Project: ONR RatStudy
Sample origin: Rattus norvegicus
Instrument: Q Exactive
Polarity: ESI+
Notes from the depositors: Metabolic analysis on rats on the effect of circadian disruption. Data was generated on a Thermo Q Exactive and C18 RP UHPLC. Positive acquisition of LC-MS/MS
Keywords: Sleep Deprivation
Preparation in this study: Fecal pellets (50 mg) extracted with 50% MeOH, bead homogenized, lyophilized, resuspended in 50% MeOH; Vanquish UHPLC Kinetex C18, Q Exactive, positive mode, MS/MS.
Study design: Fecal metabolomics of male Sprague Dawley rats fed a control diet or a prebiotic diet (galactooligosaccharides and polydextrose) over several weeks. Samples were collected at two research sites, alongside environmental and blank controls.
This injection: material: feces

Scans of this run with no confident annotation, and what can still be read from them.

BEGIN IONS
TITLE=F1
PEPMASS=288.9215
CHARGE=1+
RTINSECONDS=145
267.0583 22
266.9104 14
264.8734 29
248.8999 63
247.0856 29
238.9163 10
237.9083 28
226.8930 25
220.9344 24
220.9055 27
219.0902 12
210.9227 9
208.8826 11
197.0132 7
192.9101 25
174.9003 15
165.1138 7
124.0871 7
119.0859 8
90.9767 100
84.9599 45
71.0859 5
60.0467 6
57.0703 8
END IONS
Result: Likely inorganic or metal-containing ion.

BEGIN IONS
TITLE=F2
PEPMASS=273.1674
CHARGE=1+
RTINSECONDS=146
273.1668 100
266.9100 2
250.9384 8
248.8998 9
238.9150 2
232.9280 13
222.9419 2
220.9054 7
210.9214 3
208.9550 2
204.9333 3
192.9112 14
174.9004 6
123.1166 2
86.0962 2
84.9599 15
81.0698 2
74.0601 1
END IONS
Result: Likely inorganic or metal-containing ion.

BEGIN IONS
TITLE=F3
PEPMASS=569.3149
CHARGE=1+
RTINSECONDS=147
569.3151 100 C24H50NaO13+ precursor
337.8320 2
261.9616 2
213.7653 2
185.8481 2
177.1124 2 C8H17O4+ (piece *CCOCCOCCOCCO)
133.0860 8 C6H13O3+ (piece *CCOCCOCCO)
89.0597 13 C4H9O2+ (piece *CCOCCO)
87.0445 3 C4H7O2+
80.0545 3
73.0285 7 C3H5O2+
END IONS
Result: Likely dodecaethylene glycol, OCCOCCOCCOCCOCCOCCOCCOCCOCCOCCOCCOCCO (C24H50O13, [M+Na]+). This ion alone may not settle the call.

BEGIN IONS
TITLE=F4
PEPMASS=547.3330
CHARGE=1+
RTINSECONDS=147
533.4638 2
476.8912 2
447.3473 3
410.7268 2
177.1121 13 C8H17O4+ (piece *CCOCCOCCOCCO)
149.8962 2
133.0859 61 C6H13O3+ (piece *CCOCCOCCO)
131.0699 2
113.0300 1
103.0392 6 C4H7O3+
90.0633 3
89.0599 100 C4H9O2+ (piece *CCOCCO)
87.0443 14 C4H7O2+
73.0652 2
73.0288 7 C3H5O2+
70.0653 1
END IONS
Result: Likely dodecaethylene glycol, OCCOCCOCCOCCOCCOCCOCCOCCOCCOCCOCCOCCO (C24H50O13, [M+H]+). Class: Organooxygen compounds.
Candidates for C24H50O13 [M+H]+, with the chance of each: 0.83 dodecaethylene glycol, OCCOCCOCCOCCOCCOCCOCCOCCOCCOCCOCCOCCO; 0.17 other

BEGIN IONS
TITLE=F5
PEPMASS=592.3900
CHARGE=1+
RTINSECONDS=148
355.0700 8
337.8535 5
285.0101 6
221.1380 5 C10H21O5+
204.9089 5
181.7800 5
177.1121 11 C8H17O4+
133.0860 55 C6H13O3+
91.0575 10
89.0598 100 C4H9O2+
87.0441 9 C4H7O2+
73.0653 6 C4H9O+
73.0471 5
73.0288 31 C3H5O2+
END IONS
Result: C26H58NO13+; most likely C26H54O13 as [M+NH4]+. No structure assigned. Class: Organooxygen compounds. This scan alone may not settle the call.
Candidates for C26H54O13 [M+NH4]+, with the chance of each: 0.30 CCOCCOCCOCCOCCOCCOCCOCCOCCOCCOCCOCCOCCO; 0.04 OCCOCCOCCOCCOCCOCCCCOCCOCCOCCOCCOCCOCCO; 0.66 other

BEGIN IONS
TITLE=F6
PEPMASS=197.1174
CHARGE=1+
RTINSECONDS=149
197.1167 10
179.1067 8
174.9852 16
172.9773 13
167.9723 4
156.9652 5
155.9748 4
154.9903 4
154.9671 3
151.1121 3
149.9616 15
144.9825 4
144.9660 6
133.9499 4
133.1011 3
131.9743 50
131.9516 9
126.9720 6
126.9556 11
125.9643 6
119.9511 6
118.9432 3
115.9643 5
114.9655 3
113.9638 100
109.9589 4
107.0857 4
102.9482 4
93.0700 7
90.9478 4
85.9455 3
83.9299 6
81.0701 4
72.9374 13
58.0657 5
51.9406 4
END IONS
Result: The ion is C11H17O3+. This scan alone may not settle the call. Much of the strong signal is not assigned to this ion.

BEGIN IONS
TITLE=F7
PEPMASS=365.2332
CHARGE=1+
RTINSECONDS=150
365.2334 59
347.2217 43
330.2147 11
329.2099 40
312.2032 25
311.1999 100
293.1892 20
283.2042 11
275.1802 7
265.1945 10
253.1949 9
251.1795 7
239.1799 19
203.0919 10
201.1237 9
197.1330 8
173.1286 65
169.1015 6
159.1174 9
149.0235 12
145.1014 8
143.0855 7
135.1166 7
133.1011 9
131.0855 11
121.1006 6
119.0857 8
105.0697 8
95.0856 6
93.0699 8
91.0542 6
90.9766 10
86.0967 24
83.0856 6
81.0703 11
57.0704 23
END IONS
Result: Losses from the precursor: H2O to 347.2217, 3 H2O to 311.1999. Low-mass fragments fit 159.1174 C12H15+, 145.1014 C11H13+, 143.0855 C11H11+, 135.1166 C10H15+, 133.1011 C10H13+, 131.0855 C10H11+, 121.1006 C9H13+, 119.0857 C9H11+, 105.0697 C8H9+, 95.0856 C7H11+, 93.0699 C7H9+, 91.0542 C7H7+, 86.0967 C5H12N+, 83.0856 C6H11+, 81.0703 C6H9+, 57.0704 C4H9+. Possible markers: 86.0967 (leucine or isoleucine immonium).

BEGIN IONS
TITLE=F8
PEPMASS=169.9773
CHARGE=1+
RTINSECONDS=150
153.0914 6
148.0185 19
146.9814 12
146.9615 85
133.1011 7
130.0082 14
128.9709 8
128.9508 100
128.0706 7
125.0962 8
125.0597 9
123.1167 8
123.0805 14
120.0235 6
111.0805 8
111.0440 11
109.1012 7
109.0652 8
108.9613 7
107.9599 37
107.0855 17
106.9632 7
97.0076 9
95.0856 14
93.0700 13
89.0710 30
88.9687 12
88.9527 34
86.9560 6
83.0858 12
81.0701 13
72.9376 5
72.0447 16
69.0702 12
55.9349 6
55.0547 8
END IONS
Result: Likely metal adduct ion.

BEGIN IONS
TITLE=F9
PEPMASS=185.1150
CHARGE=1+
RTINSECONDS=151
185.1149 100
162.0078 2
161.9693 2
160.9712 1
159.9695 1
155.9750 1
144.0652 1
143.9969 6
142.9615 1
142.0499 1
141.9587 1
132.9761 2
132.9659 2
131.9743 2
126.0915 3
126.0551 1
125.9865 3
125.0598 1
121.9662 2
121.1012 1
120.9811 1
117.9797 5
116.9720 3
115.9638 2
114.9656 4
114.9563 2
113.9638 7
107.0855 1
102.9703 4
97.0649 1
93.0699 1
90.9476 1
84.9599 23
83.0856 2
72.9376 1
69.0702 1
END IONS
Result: Likely inorganic or metal-containing ion. This scan alone may not settle the call.

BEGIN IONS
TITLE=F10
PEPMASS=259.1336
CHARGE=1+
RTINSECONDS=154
259.1331 47 C16H19O3+ precursor
244.1094 13 C15H16O3+•
241.1551 6
241.1268 1
237.0041 2
236.0007 15
234.9510 2
224.1471 1
223.1444 19
217.9906 14
213.1266 2
212.9843 7
200.1150 3
199.1118 16 C14H15O+ (loss of C2H4O2)
189.1277 2
189.1105 1
187.1071 14
186.1041 100 C13H14O+•
185.0968 2
182.9744 6
154.1229 3
150.9843 9
150.0638 3
119.0858 1
113.9637 14
86.0967 6
83.0065 1
72.9376 1
END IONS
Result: C16H19O3+; most likely C16H18O3 as [M+H]+. No structure assigned.

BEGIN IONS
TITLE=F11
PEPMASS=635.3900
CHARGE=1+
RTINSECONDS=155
447.3438 3
410.9009 3
370.1585 2
349.1870 3
305.7504 2
177.1122 12 C8H17O4+ (piece *CCOCCOCCOCCO)
140.0682 5
134.0885 3
133.0860 54 C6H13O3+ (piece *CCOCCOCCO)
103.0388 10 C4H7O3+
89.8970 2
89.0599 100 C4H9O2+ (piece *CCOCCO)
87.0442 21 C4H7O2+
73.0288 14 C3H5O2+
68.9238 2
END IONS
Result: Likely HO-PEG14-OH, OCCOCCOCCOCCOCCOCCOCCOCCOCCOCCOCCOCCOCCOCCO (C28H58O15, [M+H]+).
Candidates for C28H58O15 [M+H]+, with the chance of each: 0.81 HO-PEG14-OH, OCCOCCOCCOCCOCCOCCOCCOCCOCCOCCOCCOCCOCCOCCO; 0.19 other

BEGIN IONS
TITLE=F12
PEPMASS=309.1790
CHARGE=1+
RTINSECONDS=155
309.1755 8 C14H26N2NaO4+ precursor
292.1733 10
291.1989 3
291.1697 50 C14H24N2NaO3+ (loss of H2O)
287.0777 2
286.9236 3
263.1235 2
245.1519 2
223.8936 2
219.1384 4 C14H19O2+ (loss of H7N2NaO2)
191.1076 2
184.0971 3
167.0893 2
166.0865 25 C9H12NO2+
165.0745 4
164.0706 7 C9H10NO2+
163.1117 2
151.0750 2
149.9418 2
139.0497 3
138.0913 2
127.0946 11
126.0915 100 C7H12NO+
125.0968 2
109.0648 2
107.0855 2
99.0805 2
93.0444 2
91.1003 2
87.0444 2
83.0858 33 C6H11+
81.0701 2
71.0859 2
69.0702 2
59.0498 2
55.0548 17 C4H7+
END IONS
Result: Ion formula probably C14H26N2NaO4+. The call may need more than this one scan.

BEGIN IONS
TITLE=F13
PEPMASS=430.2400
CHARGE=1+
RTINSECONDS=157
430.2427 25 C21H36NO8+ precursor
405.2150 4
390.2310 6
389.2315 27
375.9958 4
359.3318 4
331.1935 6
307.1442 4
217.1268 6
216.1233 100 C10H18NO4+
159.0654 26 C7H11O4+ (piece *CCOC(=O)CCC(=O)OC)
123.1166 33 C9H15+
115.0397 9 C5H7O3+ (piece *C(=O)CCC(=O)OC)
99.0442 4 C5H7O2+
98.9840 5
89.0597 8 C4H9O2+ (piece *CCC(=O)OC)
86.0965 3
84.0810 8 C5H10N+ tetrahydropyridinium (piperidine type)
81.0702 17 C6H9+
72.0813 4
62.0301 3
END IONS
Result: Likely COC(=O)CCC(=O)OCCN1C(C)(C)CC(OC(=O)CCC(=O)OC)CC1(C)C (C21H35NO8, [M+H]+).
Candidates for C21H35NO8 [M+H]+, with the chance of each: 0.75 COC(=O)CCC(=O)OCCN1C(C)(C)CC(OC(=O)CCC(=O)OC)CC1(C)C; 0.25 other

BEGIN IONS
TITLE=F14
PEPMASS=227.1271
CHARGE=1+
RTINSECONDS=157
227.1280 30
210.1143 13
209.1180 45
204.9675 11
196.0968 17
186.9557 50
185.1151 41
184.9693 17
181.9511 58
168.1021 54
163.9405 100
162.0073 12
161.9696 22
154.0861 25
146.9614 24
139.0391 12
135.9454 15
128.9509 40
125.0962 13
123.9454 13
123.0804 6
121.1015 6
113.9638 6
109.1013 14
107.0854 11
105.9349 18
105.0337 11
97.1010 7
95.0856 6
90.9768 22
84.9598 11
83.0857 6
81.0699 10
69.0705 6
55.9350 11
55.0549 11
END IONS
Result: Ion formula probably C12H19O4+. This scan alone may not settle the call. Much of the strong signal is not assigned to this ion.

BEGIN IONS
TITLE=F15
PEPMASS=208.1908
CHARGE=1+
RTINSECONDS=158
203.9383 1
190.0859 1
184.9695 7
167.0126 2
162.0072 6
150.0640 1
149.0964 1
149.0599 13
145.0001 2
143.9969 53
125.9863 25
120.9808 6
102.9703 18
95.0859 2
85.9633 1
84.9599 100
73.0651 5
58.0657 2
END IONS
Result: Ion formula probably C10H26NO3+. The call may need more than this one scan. Much of the strong signal is not assigned to this ion.

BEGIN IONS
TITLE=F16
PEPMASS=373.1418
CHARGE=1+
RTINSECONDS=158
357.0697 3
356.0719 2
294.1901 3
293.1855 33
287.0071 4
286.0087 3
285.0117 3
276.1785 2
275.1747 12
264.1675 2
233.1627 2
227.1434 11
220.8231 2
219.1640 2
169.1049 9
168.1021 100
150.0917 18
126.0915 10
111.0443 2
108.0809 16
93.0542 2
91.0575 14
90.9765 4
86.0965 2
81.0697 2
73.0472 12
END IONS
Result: Losses from the precursor: SO3 to 293.1855. Low-mass fragments fit 150.0917 C9H12NO+, 108.0809 C7H10N+.
